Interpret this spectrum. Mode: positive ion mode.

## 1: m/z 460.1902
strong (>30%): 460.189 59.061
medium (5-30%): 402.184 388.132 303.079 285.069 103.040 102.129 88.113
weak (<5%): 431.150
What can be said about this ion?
Low-mass fragments fit 103.040 C4H7O3+, 102.129 C6H16N+, 88.113 C5H14N+, 59.061 C2H7N2+. No confident formula. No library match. It comes off at 114 s.

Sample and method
Sample origin: Homo sapiens
Acquired on: Q-Exactive
Study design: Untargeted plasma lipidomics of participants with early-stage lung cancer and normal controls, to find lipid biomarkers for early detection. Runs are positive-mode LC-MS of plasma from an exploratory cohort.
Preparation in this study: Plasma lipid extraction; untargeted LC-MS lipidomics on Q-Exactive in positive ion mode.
Clinical group: early-stage lung cancer
Material: plasma
Method: positive mode LC-MS, Q-Exactive
Project: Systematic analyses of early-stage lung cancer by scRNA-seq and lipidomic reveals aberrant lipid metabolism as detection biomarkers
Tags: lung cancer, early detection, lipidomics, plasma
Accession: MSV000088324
